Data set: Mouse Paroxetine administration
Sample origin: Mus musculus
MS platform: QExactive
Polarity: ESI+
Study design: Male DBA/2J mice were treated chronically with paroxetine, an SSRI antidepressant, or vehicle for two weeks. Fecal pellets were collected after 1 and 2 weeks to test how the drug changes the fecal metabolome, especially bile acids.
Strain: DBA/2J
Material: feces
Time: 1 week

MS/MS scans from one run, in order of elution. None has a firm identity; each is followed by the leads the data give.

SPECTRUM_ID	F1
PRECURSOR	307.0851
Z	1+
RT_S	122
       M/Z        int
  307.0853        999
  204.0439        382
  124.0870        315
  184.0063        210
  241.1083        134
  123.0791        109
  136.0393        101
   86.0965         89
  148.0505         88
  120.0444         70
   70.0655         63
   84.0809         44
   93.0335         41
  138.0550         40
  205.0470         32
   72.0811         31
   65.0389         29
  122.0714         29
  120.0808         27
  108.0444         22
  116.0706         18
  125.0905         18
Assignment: [M+H]+ of C13H14N4O3S, probably Cc1cc(C)nc(NS(=O)(=O)c2ccc(NC=O)cc2)n1. Estimated probability 0.72.
Assigned peaks: 65.0389: C5H5+; 70.0655: C4H8N+; 72.0811: C4H10N+; 84.0809: C5H10N+; 93.0335: C6H5O+; 108.0444: C6H6NO+; 116.0706: C5H10NO2+; 120.0444: C7H6NO+ from *c1ccc(NC=O)cc1; 122.0714: C6H8N3+ from *Nc1nc(C)cc(C)n1; 123.0791: C6H9N3+•; 124.0870: C6H10N3+ from *Nc1nc(C)cc(C)n1; 136.0393: C7H6NO2+; 138.0550: C7H8NO2+; 148.0505: C7H6N3O+; 184.0063: C7H6NO3S+ from *S(=O)(=O)c1ccc(NC=O)cc1; 204.0439: C6H10N3O3S+; 241.1083: C13H13N4O+; 307.0853: C13H15N4O3S+ precursor
Structure candidates for C13H14N4O3S [M+H]+, most likely first: 72% Cc1cc(C)nc(NS(=O)(=O)c2ccc(NC=O)cc2)n1; 28% something else

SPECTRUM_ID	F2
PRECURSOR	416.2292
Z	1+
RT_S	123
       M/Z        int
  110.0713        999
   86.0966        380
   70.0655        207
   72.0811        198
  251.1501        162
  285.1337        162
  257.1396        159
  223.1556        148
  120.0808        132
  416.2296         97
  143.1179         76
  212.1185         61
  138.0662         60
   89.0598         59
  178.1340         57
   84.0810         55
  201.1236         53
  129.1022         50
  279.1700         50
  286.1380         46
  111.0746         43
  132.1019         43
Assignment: [M+H]+ of C21H29N5O4; a weak lead is CC(C)CC(NC(=O)C(N)Cc1cnc[nH]1)C(=O)NC(Cc1ccccc1)C(=O)O or something close to it. Class: Polypeptides. Estimated probability 0.52.
Assigned peaks: 70.0655: C4H8N+; 72.0811: C4H10N+; 84.0810: C5H10N+; 86.0966: C5H12N+; 110.0713: C5H8N3+; 129.1022: C6H13N2O+; 132.1019: C6H14NO2+; 138.0662: C6H8N3O+; 143.1179: C7H15N2O+; 178.1340: C10H16N3+; 201.1236: C9H17N2O3+; 212.1185: C13H14N3+; 223.1556: C11H19N4O+; 251.1501: C12H19N4O2+; 257.1396: C14H17N4O+; 279.1700: C15H23N2O3+; 285.1337: C15H17N4O2+; 416.2296: C21H30N5O4+ precursor

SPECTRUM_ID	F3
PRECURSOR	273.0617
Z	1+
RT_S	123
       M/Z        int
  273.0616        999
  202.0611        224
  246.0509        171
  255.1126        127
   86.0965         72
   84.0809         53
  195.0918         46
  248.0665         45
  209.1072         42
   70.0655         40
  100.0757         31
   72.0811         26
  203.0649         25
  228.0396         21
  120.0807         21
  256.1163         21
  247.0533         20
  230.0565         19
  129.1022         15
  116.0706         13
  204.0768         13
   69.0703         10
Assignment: Ion formula probably C12H9N4O4+. A better scan would help confirm this.

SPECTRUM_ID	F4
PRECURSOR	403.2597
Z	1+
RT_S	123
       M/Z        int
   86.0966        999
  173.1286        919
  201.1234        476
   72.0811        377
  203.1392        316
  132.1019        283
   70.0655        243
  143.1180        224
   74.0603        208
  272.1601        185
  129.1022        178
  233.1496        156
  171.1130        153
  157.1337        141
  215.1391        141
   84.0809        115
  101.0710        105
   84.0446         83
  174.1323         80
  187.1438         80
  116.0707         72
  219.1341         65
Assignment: Formula candidates: C23H35N2O4+ (93% of fragment height). The first would be C23H34N2O4 as [M+H]+. Under C23H35N2O4+: peaks explained: 233.1496 C10H21N2O4+, 219.1341 C9H19N2O4+, 215.1391 C10H19N2O3+, 203.1392 C9H19N2O3+, 201.1234 C9H17N2O3+, 187.1438 C9H19N2O2+, 173.1286 C8H17N2O2+, 171.1130 C8H15N2O2+, 157.1337 C8H17N2O+, 143.1180 C7H15N2O+, 132.1019 C6H14NO2+, 129.1022 C6H13N2O+, 116.0707 C5H10NO2+, 101.0710 C4H9N2O+, 86.0966 C5H12N+, 84.0809 C5H10N+, 84.0446 C4H6NO+, 74.0603 C3H8NO+, 72.0811 C4H10N+, 70.0655 C4H8N+.

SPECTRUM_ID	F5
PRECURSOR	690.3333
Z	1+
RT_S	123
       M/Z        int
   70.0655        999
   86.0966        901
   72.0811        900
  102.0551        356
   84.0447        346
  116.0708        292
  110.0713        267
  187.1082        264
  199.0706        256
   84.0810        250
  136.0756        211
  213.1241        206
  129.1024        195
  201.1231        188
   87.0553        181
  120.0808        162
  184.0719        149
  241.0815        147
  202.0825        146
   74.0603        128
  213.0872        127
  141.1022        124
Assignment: Fragments with one fitting formula: 129.1024 C6H13N2O+, 116.0708 C5H10NO2+, 110.0713 C5H8N3+, 102.0551 C4H8NO2+, 87.0553 C3H7N2O+, 86.0966 C5H12N+, 84.0810 C5H10N+, 84.0447 C4H6NO+, 74.0603 C3H8NO+, 72.0811 C4H10N+, 70.0655 C4H8N+. Often a marker: 110.0713 (histidine immonium), 84.0810 (lysine or pipecolate immonium), 84.0447 (glutamate or glutamine fragment); isomers are possible.

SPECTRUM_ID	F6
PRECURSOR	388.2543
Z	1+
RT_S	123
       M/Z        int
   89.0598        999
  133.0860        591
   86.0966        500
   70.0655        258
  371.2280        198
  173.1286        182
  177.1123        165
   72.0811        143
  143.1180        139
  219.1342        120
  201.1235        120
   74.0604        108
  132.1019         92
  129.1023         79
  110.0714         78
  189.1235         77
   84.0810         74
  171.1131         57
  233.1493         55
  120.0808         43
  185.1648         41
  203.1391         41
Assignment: Composition C16H38NO9+; not identified further. A better scan would help confirm this. Estimated probability 0.94.
Assigned peaks: 89.0598: C4H9O2+; 133.0860: C6H13O3+; 177.1123: C8H17O4+; 371.2280: C16H35O9+

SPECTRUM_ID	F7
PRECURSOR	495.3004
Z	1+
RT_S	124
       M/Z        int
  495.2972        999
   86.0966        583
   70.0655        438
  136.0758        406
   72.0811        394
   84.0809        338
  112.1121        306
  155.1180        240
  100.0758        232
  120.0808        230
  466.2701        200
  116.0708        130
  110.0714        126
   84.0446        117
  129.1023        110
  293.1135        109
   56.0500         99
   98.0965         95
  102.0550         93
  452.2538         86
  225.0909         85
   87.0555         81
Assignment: Formula candidates: C33H39N2O2+ (84% of fragment height); C25H43N4O4S+ (88% of fragment height). The first would be C33H38N2O2 as [M+H]+. Under C33H39N2O2+: main product ions: 225.0909 C15H13O2+, 155.1180 C8H15N2O+, 136.0758 C8H10NO+, 129.1023 C6H13N2O+, 116.0708 C5H10NO2+, 112.1121 C7H14N+, 102.0550 C4H8NO2+, 100.0758 C5H10NO+, 98.0965 C6H12N+, 87.0555 C3H7N2O+, 86.0966 C5H12N+, 84.0809 C5H10N+, 84.0446 C4H6NO+, 72.0811 C4H10N+, 70.0655 C4H8N+, 56.0500 C3H6N+.

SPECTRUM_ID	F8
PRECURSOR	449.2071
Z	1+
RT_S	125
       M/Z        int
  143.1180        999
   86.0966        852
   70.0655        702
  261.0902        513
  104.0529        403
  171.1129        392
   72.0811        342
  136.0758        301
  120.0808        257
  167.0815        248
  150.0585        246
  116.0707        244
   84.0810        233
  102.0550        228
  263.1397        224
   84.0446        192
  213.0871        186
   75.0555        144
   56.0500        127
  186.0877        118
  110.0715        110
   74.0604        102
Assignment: Ion formula probably C18H33N4O7S+. A better scan would help confirm this. Estimated probability 0.76.
Assigned peaks: 56.0500: C3H6N+; 70.0655: C4H8N+; 72.0811: C4H10N+; 74.0604: C3H8NO+; 75.0555: C2H7N2O+; 84.0446: C4H6NO+; 84.0810: C5H10N+; 86.0966: C5H12N+; 102.0550: C4H8NO2+; 104.0529: C4H10NS+; 110.0715: C5H8N3+; 116.0707: C5H10NO2+; 136.0758: C8H10NO+; 143.1180: C7H15N2O+; 150.0585: C5H12NO2S+; 167.0815: C8H11N2O2+; 171.1129: C8H15N2O2+; 186.0877: C7H12N3O3+; 213.0871: C9H13N2O4+; 261.0902: C10H17N2O4S+; 263.1397: C14H19N2O3+

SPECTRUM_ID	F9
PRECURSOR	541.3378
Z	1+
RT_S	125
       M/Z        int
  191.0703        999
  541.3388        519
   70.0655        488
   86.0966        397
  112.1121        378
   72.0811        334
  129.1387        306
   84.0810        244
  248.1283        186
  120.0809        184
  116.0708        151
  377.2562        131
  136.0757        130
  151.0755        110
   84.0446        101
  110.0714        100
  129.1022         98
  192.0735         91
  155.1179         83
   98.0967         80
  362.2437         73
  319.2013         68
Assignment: C30H45N4O5+; most likely C30H44N4O5 as [M+H]+. No structure assigned. Estimated probability 0.84.
Assigned peaks: 70.0655: C4H8N+; 72.0811: C4H10N+; 84.0446: C4H6NO+; 84.0810: C5H10N+; 86.0966: C5H12N+; 98.0967: C6H12N+; 110.0714: C5H8N3+; 112.1121: C7H14N+; 116.0708: C5H10NO2+; 129.1022: C6H13N2O+; 129.1387: C7H17N2+; 136.0757: C8H10NO+; 151.0755: C9H11O2+; 155.1179: C8H15N2O+; 191.0703: C11H11O3+; 248.1283: C14H18NO3+; 319.2013: C18H27N2O3+; 362.2437: C20H32N3O3+; 541.3388: C30H45N4O5+ precursor
Structure candidates for C30H44N4O5 [M+H]+, most likely first: 6% COc1ccc(C=CC(=O)NCCCNCCCCNCCCNC(=O)CCc2ccc(O)cc2)cc1OC (in silico); 4% COc1ccc(C=CC(=O)NCCCNCCCCN(CCCN)C(=O)CCc2ccc(O)cc2)cc1OC (in silico); 90% something else

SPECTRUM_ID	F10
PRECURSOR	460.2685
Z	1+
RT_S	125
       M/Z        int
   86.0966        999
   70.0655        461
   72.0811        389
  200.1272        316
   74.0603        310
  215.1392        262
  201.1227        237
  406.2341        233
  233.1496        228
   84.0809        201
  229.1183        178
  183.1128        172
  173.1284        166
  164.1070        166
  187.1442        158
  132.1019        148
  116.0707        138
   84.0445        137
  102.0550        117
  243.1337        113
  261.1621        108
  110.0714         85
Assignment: Ion formula probably C26H38NO6+. The call may need more than this one scan. Estimated probability 0.51.
Assigned peaks: 164.1070: C10H14NO+; 406.2341: C23H34O6+•

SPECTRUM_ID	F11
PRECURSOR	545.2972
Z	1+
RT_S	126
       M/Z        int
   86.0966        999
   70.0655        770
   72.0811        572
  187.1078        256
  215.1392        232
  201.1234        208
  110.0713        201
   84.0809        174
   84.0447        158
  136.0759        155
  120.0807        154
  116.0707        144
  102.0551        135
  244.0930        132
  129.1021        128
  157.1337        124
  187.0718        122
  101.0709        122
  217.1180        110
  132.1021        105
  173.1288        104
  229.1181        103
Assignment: Formula candidates: C28H41N4O7+ (100% of fragment height). Fragments with one fitting formula: 173.1288 C8H17N2O2+, 157.1337 C8H17N2O+, 136.0759 C8H10NO+, 132.1021 C6H14NO2+, 116.0707 C5H10NO2+, 110.0713 C5H8N3+, 102.0551 C4H8NO2+, 101.0709 C4H9N2O+, 86.0966 C5H12N+, 84.0809 C5H10N+, 84.0447 C4H6NO+, 72.0811 C4H10N+, 70.0655 C4H8N+. Often a marker: 136.0759 (tyrosine immonium), 110.0713 (histidine immonium), 86.0966 (leucine or isoleucine immonium); isomers are possible.

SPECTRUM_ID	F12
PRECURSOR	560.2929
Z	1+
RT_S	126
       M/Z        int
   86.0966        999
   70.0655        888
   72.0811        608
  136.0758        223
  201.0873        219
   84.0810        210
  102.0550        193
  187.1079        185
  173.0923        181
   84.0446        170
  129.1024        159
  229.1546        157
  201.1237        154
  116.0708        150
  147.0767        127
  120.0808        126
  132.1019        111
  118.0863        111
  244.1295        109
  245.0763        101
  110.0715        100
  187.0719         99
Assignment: Ion formula probably C24H42N5O10+. The call may need more than this one scan. Estimated probability 0.54.
Assigned peaks: 70.0655: C4H8N+; 72.0811: C4H10N+; 84.0446: C4H6NO+; 84.0810: C5H10N+; 86.0966: C5H12N+; 102.0550: C4H8NO2+; 110.0715: C5H8N3+; 116.0708: C5H10NO2+; 118.0863: C5H12NO2+; 129.1024: C6H13N2O+; 132.1019: C6H14NO2+; 136.0758: C8H10NO+; 147.0767: C5H11N2O3+; 173.0923: C7H13N2O3+; 187.0719: C7H11N2O4+; 187.1079: C8H15N2O3+; 201.0873: C8H13N2O4+; 201.1237: C9H17N2O3+; 229.1546: C11H21N2O3+; 244.1295: C10H18N3O4+; 245.0763: C9H13N2O6+

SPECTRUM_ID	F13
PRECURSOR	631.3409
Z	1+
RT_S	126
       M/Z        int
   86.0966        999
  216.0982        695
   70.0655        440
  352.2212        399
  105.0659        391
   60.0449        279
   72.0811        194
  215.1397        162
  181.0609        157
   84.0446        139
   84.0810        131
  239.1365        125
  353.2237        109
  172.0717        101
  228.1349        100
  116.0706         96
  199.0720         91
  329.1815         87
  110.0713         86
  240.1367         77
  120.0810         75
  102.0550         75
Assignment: Ion formula probably C26H47N8O10+. Estimated probability 0.50.
Assigned peaks: 60.0449: C2H6NO+; 70.0655: C4H8N+; 72.0811: C4H10N+; 84.0446: C4H6NO+; 84.0810: C5H10N+; 86.0966: C5H12N+; 102.0550: C4H8NO2+; 105.0659: C3H9N2O2+; 110.0713: C5H8N3+; 116.0706: C5H10NO2+; 172.0717: C6H10N3O3+; 181.0609: C8H9N2O3+; 215.1397: C10H19N2O3+; 216.0982: C8H14N3O4+; 228.1349: C10H18N3O3+; 239.1365: C8H15N8O+

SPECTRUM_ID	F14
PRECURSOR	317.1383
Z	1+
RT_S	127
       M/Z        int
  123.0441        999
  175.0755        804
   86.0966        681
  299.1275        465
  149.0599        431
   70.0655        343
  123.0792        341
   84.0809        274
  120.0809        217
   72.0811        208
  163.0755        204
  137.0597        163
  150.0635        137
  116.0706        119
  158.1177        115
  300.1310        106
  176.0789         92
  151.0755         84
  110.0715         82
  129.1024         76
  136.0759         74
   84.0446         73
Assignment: Formula candidates: C12H22N4O4P+ (97% of fragment height). Neutral losses: H2O to 299.1275. Fragments with one fitting formula: 158.1177 C8H16NO2+, 136.0759 C8H10NO+, 129.1024 C6H13N2O+, 123.0441 C7H7O2+, 116.0706 C5H10NO2+, 86.0966 C5H12N+, 84.0809 C5H10N+, 84.0446 C4H6NO+, 72.0811 C4H10N+, 70.0655 C4H8N+. Often a marker: 86.0966 (leucine or isoleucine immonium), 84.0809 (lysine or pipecolate immonium), 70.0655 (proline immonium); isomers are possible.

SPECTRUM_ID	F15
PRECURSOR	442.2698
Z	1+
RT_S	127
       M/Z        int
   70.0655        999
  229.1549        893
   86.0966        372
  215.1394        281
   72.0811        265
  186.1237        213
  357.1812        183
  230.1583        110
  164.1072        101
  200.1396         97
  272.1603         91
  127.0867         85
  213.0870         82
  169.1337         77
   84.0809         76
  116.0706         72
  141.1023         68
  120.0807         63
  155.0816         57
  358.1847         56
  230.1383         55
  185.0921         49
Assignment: C25H36N3O4+; most likely C25H35N3O4 as [M+H]+. No structure assigned. A better scan would help confirm this. Estimated probability 0.85.
Assigned peaks: 70.0655: C4H8N+; 72.0811: C4H10N+; 84.0809: C5H10N+; 86.0966: C5H12N+; 116.0706: C5H10NO2+; 127.0867: C6H11N2O+; 141.1023: C7H13N2O+; 155.0816: C7H11N2O2+; 164.1072: C10H14NO+; 169.1337: C9H17N2O+; 185.0921: C8H13N2O3+; 186.1237: C8H16N3O2+; 200.1396: C9H18N3O2+; 213.0870: C9H13N2O4+; 215.1394: C10H19N2O3+; 229.1549: C11H21N2O3+; 230.1383: C11H20NO4+; 272.1603: C12H22N3O4+; 357.1812: C20H25N2O4+
Structure candidates for C25H35N3O4 [M+H]+, most likely first: 13% NCCCCN(CCCNC(=O)CCc1ccc(O)cc1)C(=O)CCc1ccc(O)cc1 (in silico); 3% O=C(CCc1ccc(O)cc1)NCCCCNCCCNC(=O)CCc1ccc(O)cc1 (in silico); 84% something else

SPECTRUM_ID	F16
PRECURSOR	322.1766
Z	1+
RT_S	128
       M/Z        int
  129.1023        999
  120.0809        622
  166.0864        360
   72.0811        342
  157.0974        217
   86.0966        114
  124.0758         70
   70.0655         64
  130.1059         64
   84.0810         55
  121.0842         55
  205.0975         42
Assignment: [M+H]+ of C16H23N3O4; a weak lead is Val-Gly-Phe, CC(C)C(N)C(=O)NCC(=O)NC(Cc1ccccc1)C(=O)O or something close to it. Class: Polypeptides. Estimated probability 0.67.
Assigned peaks: 70.0655: C4H8N+; 72.0811: C4H10N+; 84.0810: C5H10N+; 86.0966: C5H12N+; 124.0758: C7H10NO+; 129.1023: C6H13N2O+; 157.0974: C7H13N2O2+; 166.0864: C9H12NO2+; 205.0975: C11H13N2O2+
Structure candidates for C16H23N3O4 [M+H]+, most likely first: 67% Val-Gly-Phe, CC(C)C(N)C(=O)NCC(=O)NC(Cc1ccccc1)C(=O)O; 33% something else

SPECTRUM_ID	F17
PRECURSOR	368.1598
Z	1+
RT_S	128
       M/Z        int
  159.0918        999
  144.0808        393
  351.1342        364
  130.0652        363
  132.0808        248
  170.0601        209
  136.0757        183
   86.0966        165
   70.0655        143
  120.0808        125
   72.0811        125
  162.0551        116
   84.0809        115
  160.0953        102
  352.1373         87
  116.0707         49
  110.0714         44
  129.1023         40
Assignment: [M+H]+ of C20H21N3O4; probably Tryptophyltyrosine, NC(Cc1c[nH]c2ccccc12)C(=O)NC(Cc1ccc(O)cc1)C(=O)O or a near isomer. Estimated probability 0.72.
Assigned peaks: 70.0655: C4H8N+; 72.0811: C4H10N+; 84.0809: C5H10N+; 86.0966: C5H12N+; 110.0714: C5H8N3+; 116.0707: C5H10NO2+; 129.1023: C6H13N2O+; 130.0652: C9H8N+; 132.0808: C9H10N+; 136.0757: C8H10NO+; 144.0808: C10H10N+; 159.0918: C10H11N2+; 162.0551: C9H8NO2+; 170.0601: C11H8NO+; 351.1342: C20H19N2O4+
Structure candidates for C20H21N3O4 [M+H]+, most likely first: 72% Tryptophyltyrosine, NC(Cc1c[nH]c2ccccc12)C(=O)NC(Cc1ccc(O)cc1)C(=O)O; 28% something else

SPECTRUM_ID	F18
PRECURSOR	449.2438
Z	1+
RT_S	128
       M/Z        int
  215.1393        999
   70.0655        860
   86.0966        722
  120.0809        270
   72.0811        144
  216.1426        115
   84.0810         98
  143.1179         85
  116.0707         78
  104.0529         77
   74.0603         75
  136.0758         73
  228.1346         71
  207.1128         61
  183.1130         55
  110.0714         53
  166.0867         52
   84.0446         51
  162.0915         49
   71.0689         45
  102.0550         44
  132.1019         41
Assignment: Formula candidates: C27H33N2O4+ (86% of fragment height). The first would be C27H32N2O4 as [M+H]+. Under C27H33N2O4+: assigned ions: 215.1393 C10H19N2O3+, 207.1128 C11H15N2O2+, 183.1130 C9H15N2O2+, 166.0867 C9H12NO2+, 162.0915 C10H12NO+, 143.1179 C7H15N2O+, 136.0758 C8H10NO+, 132.1019 C6H14NO2+, 116.0707 C5H10NO2+, 102.0550 C4H8NO2+, 86.0966 C5H12N+, 84.0810 C5H10N+, 84.0446 C4H6NO+, 74.0603 C3H8NO+, 72.0811 C4H10N+, 70.0655 C4H8N+.

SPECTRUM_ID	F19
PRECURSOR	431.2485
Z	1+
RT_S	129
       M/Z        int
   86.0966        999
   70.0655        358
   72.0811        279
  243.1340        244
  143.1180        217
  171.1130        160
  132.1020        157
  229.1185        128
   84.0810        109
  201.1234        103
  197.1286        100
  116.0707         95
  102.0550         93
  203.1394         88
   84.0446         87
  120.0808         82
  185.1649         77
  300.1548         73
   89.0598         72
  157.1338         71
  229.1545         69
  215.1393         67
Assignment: [M+H]+ of C19H34N4O7; a weak lead is CCC(C)C(N)C(=O)NC(C)C(=O)NC(C(=O)NC(CCC(=O)O)C(=O)O)C(C)C or something close to it. Estimated probability 0.51.
Assigned peaks: 70.0655: C4H8N+; 72.0811: C4H10N+; 84.0446: C4H6NO+; 84.0810: C5H10N+; 86.0966: C5H12N+; 89.0598: C4H9O2+; 102.0550: C4H8NO2+; 116.0707: C5H10NO2+; 132.1020: C6H14NO2+; 143.1180: C7H15N2O+; 157.1338: C8H17N2O+; 171.1130: C8H15N2O2+; 185.1649: C10H21N2O+; 197.1286: C10H17N2O2+; 201.1234: C9H17N2O3+; 203.1394: C9H19N2O3+; 215.1393: C10H19N2O3+; 229.1185: C10H17N2O4+; 229.1545: C11H21N2O3+; 243.1340: C11H19N2O4+; 300.1548: C13H22N3O5+

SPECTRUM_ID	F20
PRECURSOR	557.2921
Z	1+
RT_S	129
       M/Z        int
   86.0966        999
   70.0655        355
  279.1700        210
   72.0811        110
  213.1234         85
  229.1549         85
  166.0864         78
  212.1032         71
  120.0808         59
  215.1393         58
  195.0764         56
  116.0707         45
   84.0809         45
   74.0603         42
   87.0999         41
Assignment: Ion formula probably C24H41N6O9+. Estimated probability 0.76.
Assigned peaks: 70.0655: C4H8N+; 72.0811: C4H10N+; 74.0603: C3H8NO+; 84.0809: C5H10N+; 86.0966: C5H12N+; 116.0707: C5H10NO2+; 166.0864: C9H12NO2+; 195.0764: C9H11N2O3+; 212.1032: C9H14N3O3+; 213.1234: C10H17N2O3+; 215.1393: C10H19N2O3+; 229.1549: C11H21N2O3+; 279.1700: C15H23N2O3+

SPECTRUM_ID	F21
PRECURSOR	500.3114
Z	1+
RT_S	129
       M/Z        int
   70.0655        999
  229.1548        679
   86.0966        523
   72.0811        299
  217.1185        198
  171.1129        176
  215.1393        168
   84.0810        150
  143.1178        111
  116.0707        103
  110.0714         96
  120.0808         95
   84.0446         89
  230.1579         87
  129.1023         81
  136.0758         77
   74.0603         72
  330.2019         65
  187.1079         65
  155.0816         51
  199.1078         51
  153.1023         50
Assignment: Formula candidates: C28H42N3O5+ (96% of fragment height). Fragments with one fitting formula: 171.1129 C8H15N2O2+, 155.0816 C7H11N2O2+, 153.1023 C8H13N2O+, 136.0758 C8H10NO+, 129.1023 C6H13N2O+, 116.0707 C5H10NO2+, 110.0714 C5H8N3+, 86.0966 C5H12N+, 84.0810 C5H10N+, 84.0446 C4H6NO+, 74.0603 C3H8NO+, 72.0811 C4H10N+, 70.0655 C4H8N+. Often a marker: 86.0966 (leucine or isoleucine immonium), 70.0655 (proline immonium); isomers are possible.

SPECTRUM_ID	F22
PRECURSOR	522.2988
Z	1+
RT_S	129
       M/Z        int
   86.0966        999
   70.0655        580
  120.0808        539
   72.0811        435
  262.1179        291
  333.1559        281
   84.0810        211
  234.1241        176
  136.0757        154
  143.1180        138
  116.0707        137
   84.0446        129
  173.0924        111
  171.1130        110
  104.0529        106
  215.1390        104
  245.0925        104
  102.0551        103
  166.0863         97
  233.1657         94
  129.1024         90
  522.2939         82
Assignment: Formula candidates: C27H44N3O5S+ (100% of fragment height). Fragments with one fitting formula: 173.0924 C7H13N2O3+, 171.1130 C8H15N2O2+, 143.1180 C7H15N2O+, 136.0757 C8H10NO+, 129.1024 C6H13N2O+, 116.0707 C5H10NO2+, 102.0551 C4H8NO2+, 86.0966 C5H12N+, 84.0810 C5H10N+, 84.0446 C4H6NO+, 72.0811 C4H10N+, 70.0655 C4H8N+. Often a marker: 136.0757 (tyrosine immonium), 86.0966 (leucine or isoleucine immonium), 84.0810 (lysine or pipecolate immonium); isomers are possible.
